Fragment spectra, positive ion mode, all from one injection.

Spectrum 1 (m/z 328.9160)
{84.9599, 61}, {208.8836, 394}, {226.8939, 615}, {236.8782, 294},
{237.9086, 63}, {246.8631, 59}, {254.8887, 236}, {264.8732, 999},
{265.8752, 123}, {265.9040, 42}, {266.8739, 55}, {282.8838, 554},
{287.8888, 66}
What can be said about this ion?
Reads as inorganic or metal-containing ion. RT 10 s.

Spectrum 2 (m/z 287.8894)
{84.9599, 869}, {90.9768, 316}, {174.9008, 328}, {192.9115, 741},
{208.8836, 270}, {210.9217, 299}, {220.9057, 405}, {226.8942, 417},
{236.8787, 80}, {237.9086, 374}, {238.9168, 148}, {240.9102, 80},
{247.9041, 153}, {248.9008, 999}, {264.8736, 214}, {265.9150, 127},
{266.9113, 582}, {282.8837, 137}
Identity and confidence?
Reads as inorganic or metal-containing ion. RT 12 s.

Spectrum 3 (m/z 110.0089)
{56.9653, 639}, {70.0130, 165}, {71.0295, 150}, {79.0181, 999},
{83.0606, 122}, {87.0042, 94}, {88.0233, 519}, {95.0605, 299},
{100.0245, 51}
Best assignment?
No confident formula. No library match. RT 15 s.

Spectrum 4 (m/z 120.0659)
{56.0500, 518} (C3H6N+ (loss of CH2O2 + H2O)), {56.0581, 74}, {57.0533, 42}, {72.0811, 162},
{73.0844, 369}, {74.0603, 999} (C3H8NO+ (loss of CH2O2)), {84.0446, 46} (C4H6NO+ (loss of 2 H2O)), {100.0245, 50},
{102.0552, 269} (C4H8NO2+ (loss of H2O)), {102.0632, 96}, {120.0659, 61} (precursor)
Which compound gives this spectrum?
Tentatively threonine, CC(O)C(N)C(=O)O (C4H9NO3, [M+H]+). RT 16 s.
Chance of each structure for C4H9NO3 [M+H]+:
0.64 threonine, CC(O)C(N)C(=O)O
0.36 something else

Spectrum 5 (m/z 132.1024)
{61.0111, 85}, {69.0703, 98} (C5H9+ (loss of CH5NO2)), {70.0655, 300} (C4H8N+ (loss of C2H6O2)), {74.0240, 183} (C2H4NO2+ (loss of C4H10)),
{86.0602, 40} (C4H8NO+ (loss of C2H6O)), {86.0966, 999} (C5H12N+ (loss of CH2O2)), {87.0265, 152}, {87.0999, 61},
{88.0395, 105} (C3H6NO2+ (loss of C3H8)), {100.0245, 86}, {116.0710, 135} (C5H10NO2+ (loss of CH4)), {132.1024, 310} (precursor)
What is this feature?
C6H14NO2+; most likely C6H13NO2 as [M+H]+. No structure assigned. This scan alone may not settle the call. RT 18 s.
Chance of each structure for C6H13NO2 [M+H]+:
0.10 Leucine, CC(C)CC(N)C(=O)O
0.08 Isoleucine, CCC(C)C(N)C(=O)O
0.04 Norleucine, CCCCC(N)C(=O)O
0.78 something else

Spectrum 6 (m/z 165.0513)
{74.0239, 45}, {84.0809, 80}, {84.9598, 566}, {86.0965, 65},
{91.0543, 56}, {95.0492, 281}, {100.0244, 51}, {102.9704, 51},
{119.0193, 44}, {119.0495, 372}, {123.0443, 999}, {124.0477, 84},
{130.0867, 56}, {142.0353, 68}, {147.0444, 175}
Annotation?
Low-mass fragments fit 95.0492 C6H7O+. No confident formula. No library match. RT 21 s.

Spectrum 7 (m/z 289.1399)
{70.0655, 325} (C4H8N+), {72.0811, 775} (C4H10N+), {74.0603, 112} (C3H8NO+), {84.0809, 400} (C5H10N+),
{86.0966, 409} (C5H12N+), {116.0709, 147} (C5H10NO2+), {129.1027, 426} (C6H13N2O+), {130.0867, 187} (C6H12NO2+),
{143.1184, 261} (C7H15N2O+), {159.0279, 278}, {171.1131, 107} (C8H15N2O2+), {173.1289, 187} (C8H17N2O2+),
{175.0870, 172} (C10H11N2O+), {175.1194, 272}, {217.0974, 191} (C12H13N2O2+ (loss of H8O4)), {253.1186, 107} (C12H17N2O4+ (loss of 2 H2O)),
{271.1291, 275} (C12H19N2O5+ (loss of H2O)), {289.1395, 999} (precursor)
Best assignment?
Ion formula probably C12H21N2O6+. This spectrum alone may not be enough to confirm it. RT 21 s.

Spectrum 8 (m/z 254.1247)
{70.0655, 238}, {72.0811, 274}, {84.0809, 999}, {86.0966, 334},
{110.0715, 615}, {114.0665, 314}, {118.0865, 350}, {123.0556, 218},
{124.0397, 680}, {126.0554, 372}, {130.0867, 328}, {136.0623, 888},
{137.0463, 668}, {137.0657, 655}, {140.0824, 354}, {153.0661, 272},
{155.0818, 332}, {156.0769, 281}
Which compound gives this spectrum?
Ion formula probably C9H20NO7+. This ion alone may not settle the call. RT 21 s.

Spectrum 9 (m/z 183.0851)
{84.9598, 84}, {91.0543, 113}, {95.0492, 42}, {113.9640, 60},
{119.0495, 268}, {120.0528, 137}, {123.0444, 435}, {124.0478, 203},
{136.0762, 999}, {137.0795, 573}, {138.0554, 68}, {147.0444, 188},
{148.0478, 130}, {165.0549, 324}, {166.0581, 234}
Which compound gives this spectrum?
[M+H]+ of C9H11NO3, probably Tyrosine, NC(Cc1ccc(O)cc1)C(=O)O. What was isolated is the M+1 isotope of that ion. RT 21 s.

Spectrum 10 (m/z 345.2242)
{70.0655, 394} (C4H8N+), {72.0811, 557} (C4H10N+), {84.0809, 447} (C5H10N+), {86.0966, 999} (C5H12N+),
{116.0709, 229} (C5H10NO2+), {129.1026, 369} (C6H13N2O+), {130.0867, 197} (C6H12NO2+), {133.0612, 225} (C4H9N2O3+),
{136.0623, 535} (C5H6N5+), {143.1183, 298} (C7H15N2O+), {147.0768, 129} (C5H11N2O3+), {147.1132, 219} (C6H15N2O2+),
{158.0925, 134} (C6H12N3O2+), {173.1289, 170} (C8H17N2O2+), {175.1194, 377} (C6H15N4O2+), {185.1654, 225} (C10H21N2O+),
{187.1447, 375} (C9H19N2O2+), {345.2249, 441} (precursor)
What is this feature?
[M+H]+ of C14H28N6O4; a weak lead is Gly-Ile-Arg, CCC(C)C(NC(=O)CN)C(=O)NC(CCCN=C(N)N)C(=O)O or something close to it. RT 23 s.

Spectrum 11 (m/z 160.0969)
{60.0812, 93} (C3H10N+), {70.0655, 98} (C4H8N+ (loss of C3H6O3)), {72.0811, 96} (C4H10N+ (loss of C3H4O3)), {72.9374, 63},
{84.0809, 87} (C5H10N+ (loss of C2H4O3)), {84.9598, 140}, {86.0602, 174} (C4H8NO+ (loss of C3H6O2)), {86.0966, 185} (C5H12N+ (loss of C2H2O3)),
{98.0602, 699} (C5H8NO+ (loss of C2H6O2)), {101.0599, 237} (C5H9O2+ (loss of C2H5NO)), {113.9640, 104}, {114.1280, 999},
{115.1313, 77}, {124.0761, 106} (C7H10NO+ (loss of 2 H2O)), {142.0867, 932} (C7H12NO2+ (loss of H2O)), {142.1230, 63},
{143.0900, 80}, {160.0970, 287} (precursor)
Annotation?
C7H14NO3+; most likely C7H13NO3 as [M+H]+. No structure assigned. RT 24 s.
Chance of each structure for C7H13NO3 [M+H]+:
0.19 1-(2,3-dihydroxypropyl)pyrrolidin-2-one, O=C1CCCN1CC(O)CO (in silico)
0.81 something else

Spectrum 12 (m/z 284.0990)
{70.0655, 112} (C4H8N+), {84.0809, 41} (C5H10N+), {152.0570, 999} (C5H6N5O+), {153.0410, 209} (C5H5N4O2+),
{153.0602, 61}
Identity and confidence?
Tentatively Guanosine, Nc1nc2c(ncn2C2OC(CO)C(O)C2O)c(=O)[nH]1 (C10H13N5O5, [M+H]+). Likely class: Purine nucleosides. RT 25 s.
Chance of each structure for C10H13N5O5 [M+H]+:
0.67 Guanosine, Nc1nc2c(ncn2C2OC(CO)C(O)C2O)c(=O)[nH]1
0.33 something else

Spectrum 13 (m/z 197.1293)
{70.0655, 146} (C4H8N+), {72.0811, 666} (C4H10N+), {84.0810, 614} (C5H10N+), {86.0966, 183} (C5H12N+),
{110.0716, 136}, {114.0665, 129}, {120.0812, 999} (C8H10N+ (loss of C2H7NO2)), {129.1026, 314} (C6H13N2O+ (loss of C4H4O)),
{130.0868, 289} (C6H12NO2+ (loss of C4H5N)), {140.0824, 163}, {147.1133, 268} (C6H15N2O2+ (loss of C4H2)), {152.0710, 176} (C8H10NO2+ (loss of C2H7N)),
{152.0821, 180}, {169.1055, 121}, {179.0820, 111}, {180.0660, 199},
{181.0975, 108} (C9H13N2O2+ (loss of CH4)), {197.1293, 625} (precursor)
Annotation?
Ion formula probably C10H17N2O2+. RT 31 s.
Chance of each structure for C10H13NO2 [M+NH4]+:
0.11 Methyl l-phenylalaninate, COC(=O)C(N)Cc1ccccc1
0.89 something else

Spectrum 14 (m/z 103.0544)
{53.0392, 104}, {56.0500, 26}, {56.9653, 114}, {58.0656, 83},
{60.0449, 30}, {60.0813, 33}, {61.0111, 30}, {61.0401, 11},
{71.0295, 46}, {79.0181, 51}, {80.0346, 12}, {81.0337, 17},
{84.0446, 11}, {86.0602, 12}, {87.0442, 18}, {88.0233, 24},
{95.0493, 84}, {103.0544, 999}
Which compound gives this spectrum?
Ion formula probably C8H7+. This spectrum alone may not be enough to confirm it. RT 31 s.

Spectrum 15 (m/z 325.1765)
{70.0655, 764} (C4H8N+), {72.0811, 288} (C4H10N+), {84.0446, 153} (C4H6NO+), {84.0810, 532} (C5H10N+),
{86.0966, 353} (C5H12N+), {100.0758, 999} (C5H10NO+), {110.0716, 313}, {116.0709, 156} (C5H10NO2+),
{120.0812, 820} (C8H10N+), {122.0717, 136}, {129.1027, 192} (C6H13N2O+), {130.0868, 194} (C6H12NO2+),
{136.0763, 195} (C8H10NO+), {147.1133, 120} (C6H15N2O2+), {156.0770, 125}, {160.0970, 238} (C7H14NO3+),
{166.0866, 400} (C9H12NO2+), {213.1239, 195} (C10H17N2O3+)
What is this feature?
Ion formula probably C16H25N2O5+. This spectrum alone may not be enough to confirm it. RT 35 s.

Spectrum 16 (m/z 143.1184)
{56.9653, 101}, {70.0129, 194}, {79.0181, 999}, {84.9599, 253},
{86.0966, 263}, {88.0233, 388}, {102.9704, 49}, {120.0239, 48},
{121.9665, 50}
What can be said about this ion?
Ion formula probably C7H15N2O+. May be an in-source fragment. Some main peaks are unassigned, so the spectrum may be mixed. RT 38 s.

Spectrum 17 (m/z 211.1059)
{70.0655, 562} (C4H8N+), {72.0811, 705} (C4H10N+), {84.0810, 906} (C5H10N+), {84.9599, 265},
{85.0286, 285} (C4H5O2+), {86.0966, 999} (C5H12N+), {87.0442, 460} (C4H7O2+), {88.9527, 336},
{110.0716, 367}, {114.0666, 310}, {120.0812, 939} (C8H10N+ (loss of H6NNaO3)), {126.0224, 300},
{126.0554, 578} (C6H8NO2+ (loss of C2H8NNaO)), {152.0710, 229} (C8H10NO2+ (loss of H6NNaO)), {166.0868, 314}, {194.0819, 298},
{195.0773, 267}, {211.1072, 632} (precursor)
Identity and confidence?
C8H16N2NaO3+; most likely C8H16N2O3 as [M+Na]+. No structure assigned. This ion alone may not settle the call. RT 43 s.

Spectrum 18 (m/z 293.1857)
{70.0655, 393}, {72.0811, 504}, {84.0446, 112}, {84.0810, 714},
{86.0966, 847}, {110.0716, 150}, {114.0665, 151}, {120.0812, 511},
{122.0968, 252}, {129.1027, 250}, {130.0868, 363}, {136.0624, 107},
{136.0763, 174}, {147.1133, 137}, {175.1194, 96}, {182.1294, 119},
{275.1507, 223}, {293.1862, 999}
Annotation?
Candidate ion formulas, none certain: C16H25N2O3+, score 0.67. Top candidate: [M+H]+ of C16H24N2O3. Under C16H25N2O3+: main product ions: 147.1133 C6H15N2O2+, 136.0763 C8H10NO+, 130.0868 C6H12NO2+, 129.1027 C6H13N2O+, 122.0968 C8H12N+, 120.0812 C8H10N+, 86.0966 C5H12N+, 84.0810 C5H10N+, 84.0446 C4H6NO+, 72.0811 C4H10N+, 70.0655 C4H8N+. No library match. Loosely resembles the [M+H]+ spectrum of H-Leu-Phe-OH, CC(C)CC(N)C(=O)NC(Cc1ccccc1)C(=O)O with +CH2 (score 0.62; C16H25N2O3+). RT 44 s.

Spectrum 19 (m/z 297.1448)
{70.0655, 144} (C4H8N+), {72.0811, 78} (C4H10N+), {84.0810, 399} (C5H10N+), {86.0966, 230} (C5H12N+),
{110.0716, 92}, {120.0812, 74} (C8H10N+), {126.0554, 164} (C6H8NO2+), {130.0869, 190} (C6H12NO2+),
{136.0763, 103} (C8H10NO+), {192.0298, 283}, {192.1026, 162} (C11H14NO2+), {222.0764, 109} (C11H12NO4+ (loss of C3H9NO)),
{232.0607, 115}, {244.0608, 104}, {255.1342, 70} (C12H19N2O4+ (loss of C2H2O)), {262.0714, 259},
{264.0869, 89}, {297.1450, 999} (precursor)
What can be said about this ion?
C14H21N2O5+; most likely C14H20N2O5 as [M+H]+. No structure assigned. Likely class: Carboxylic acids and derivatives. This scan alone may not settle the call. RT 46 s.
Chance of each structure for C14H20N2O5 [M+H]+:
0.07 CC(=O)NC(CCCCn1cc(O)c(=O)cc1C)C(=O)O (in silico)
0.04 CC(=O)NC(CCCCn1ccc(=O)c(O)c1C)C(=O)O (in silico)
0.89 something else

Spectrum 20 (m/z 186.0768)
{69.0702, 143} (C5H9+), {70.0655, 170} (C4H8N+), {72.0811, 277} (C4H10N+), {84.0446, 269} (C4H6NO+),
{84.0810, 270} (C5H10N+), {84.9599, 344}, {86.0966, 999} (C5H12N+ (loss of C3O4)), {88.0217, 153},
{116.9520, 160}, {126.0554, 427} (C6H8NO2+ (loss of C2H4O2)), {128.1074, 146}, {140.0712, 394} (C7H10NO2+ (loss of CH2O2)),
{140.1439, 125}, {145.1340, 155}, {146.0605, 129}, {146.1181, 144},
{168.0659, 266} (C8H10NO3+ (loss of H2O)), {186.0766, 118} (precursor)
Annotation?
C8H12NO4+; most likely C8H11NO4 as [M+H]+. No structure assigned. RT 51 s.

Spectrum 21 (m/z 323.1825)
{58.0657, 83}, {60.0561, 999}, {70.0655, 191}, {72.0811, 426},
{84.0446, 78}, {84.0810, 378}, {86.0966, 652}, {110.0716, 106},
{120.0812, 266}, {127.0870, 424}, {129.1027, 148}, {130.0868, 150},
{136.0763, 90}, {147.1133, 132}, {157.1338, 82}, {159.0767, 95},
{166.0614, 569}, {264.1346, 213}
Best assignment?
Low-mass fragments fit 159.0767 C6H11N2O3+, 157.1338 C8H17N2O+, 147.1133 C6H15N2O2+, 130.0868 C6H12NO2+, 129.1027 C6H13N2O+, 127.0870 C6H11N2O+, 120.0812 C8H10N+, 110.0716 C5H8N3+, 86.0966 C5H12N+, 84.0810 C5H10N+, 84.0446 C4H6NO+, 72.0811 C4H10N+, 70.0655 C4H8N+, 58.0657 C3H8N+. Candidate ion formulas, none certain: C14H23N6O3+, score 0.10. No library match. RT 53 s.

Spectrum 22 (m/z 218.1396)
{60.0449, 164} (C2H6NO+), {70.0655, 183} (C4H8N+), {72.0811, 503} (C4H10N+), {74.0604, 109} (C3H8NO+),
{84.0810, 264} (C5H10N+), {86.0966, 519} (C5H12N+), {90.0550, 106} (C3H8NO2+), {100.0758, 126} (C5H10NO+),
{114.0666, 740}, {120.0812, 999} (C8H10N+ (loss of C2H10O4)), {132.1024, 109} (C6H14NO2+ (loss of C4H6O2)), {150.0917, 120} (C9H12NO+ (loss of CH8O3)),
{154.9419, 91}, {172.9527, 322}, {173.1290, 106}, {175.1194, 226},
{190.9632, 114}, {200.1289, 94} (C10H18NO3+ (loss of H2O))
Which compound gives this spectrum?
Ion formula probably C10H20NO4+. RT 54 s.

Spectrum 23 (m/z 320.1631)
{60.0562, 192}, {70.0655, 583} (C4H8N+), {72.0812, 999} (C4H10N+), {84.0446, 91} (C4H6NO+),
{84.0810, 327} (C5H10N+), {86.0966, 556} (C5H12N+), {104.0531, 173} (C4H10NS+), {110.0716, 165} (C5H8N3+),
{120.0812, 304} (C8H10N+), {129.1028, 201} (C6H13N2O+), {130.0868, 118} (C6H12NO2+), {143.1185, 367} (C7H15N2O+),
{150.0588, 409} (C5H12NO2S+), {171.1132, 290} (C8H15N2O2+), {217.1340, 98} (C13H17N2O+), {221.0957, 189} (C8H17N2O3S+ (loss of C5H9NO)),
{236.1398, 98} (C12H18N3O2+ (loss of CH8O2S)), {320.1612, 125} (precursor)
Which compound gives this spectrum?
C13H26N3O4S+; most likely C13H25N3O4S as [M+H]+. No structure assigned. RT 67 s.
Chance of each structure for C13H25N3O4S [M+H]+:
0.28 Val-Ala-Met, CSCCC(NC(=O)C(C)NC(=O)C(N)C(C)C)C(=O)O
0.72 something else

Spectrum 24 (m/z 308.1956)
{60.0449, 132} (C2H6NO+), {70.0655, 308} (C4H8N+), {72.0811, 319} (C4H10N+), {84.0446, 81} (C4H6NO+),
{84.0810, 481} (C5H10N+), {86.0966, 999} (C5H12N+), {110.0716, 85} (C5H8N3+), {115.0870, 175} (C5H11N2O+),
{117.0663, 85} (C4H9N2O2+), {120.0812, 463} (C8H10N+), {129.1027, 230} (C6H13N2O+), {130.0869, 221} (C6H12NO2+),
{145.0612, 82} (C5H9N2O3+), {147.1132, 161} (C6H15N2O2+), {166.0867, 337} (C9H12NO2+), {175.1196, 100},
{236.1161, 103} (C12H16N2O3+•), {308.1975, 205} (precursor)
Best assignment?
Ion formula probably C16H26N3O3+. RT 72 s.

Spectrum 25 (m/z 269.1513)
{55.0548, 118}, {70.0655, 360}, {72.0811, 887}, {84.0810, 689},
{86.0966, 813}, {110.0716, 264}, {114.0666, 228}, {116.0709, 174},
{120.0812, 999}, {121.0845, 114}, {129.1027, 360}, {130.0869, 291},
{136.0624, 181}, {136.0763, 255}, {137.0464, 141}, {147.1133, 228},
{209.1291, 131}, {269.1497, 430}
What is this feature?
Low-mass fragments fit 147.1133 C6H15N2O2+, 136.0763 C8H10NO+, 136.0624 C5H6N5+, 130.0869 C6H12NO2+, 129.1027 C6H13N2O+, 120.0812 C8H10N+, 116.0709 C5H10NO2+, 110.0716 C5H8N3+, 86.0966 C5H12N+, 84.0810 C5H10N+, 72.0811 C4H10N+, 70.0655 C4H8N+, 55.0548 C4H7+. Candidate ion formulas, none certain: C14H17N6+, score 0.14. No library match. RT 75 s.

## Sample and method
Source: Mus musculus
Mass spectrometer: Q-Exactive
Preparation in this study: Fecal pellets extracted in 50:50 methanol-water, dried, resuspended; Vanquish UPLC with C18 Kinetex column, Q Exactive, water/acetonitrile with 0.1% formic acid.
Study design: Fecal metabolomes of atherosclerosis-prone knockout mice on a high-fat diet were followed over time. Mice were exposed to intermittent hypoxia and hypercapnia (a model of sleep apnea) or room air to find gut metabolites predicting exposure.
Material: feces
Study: assorted dataset
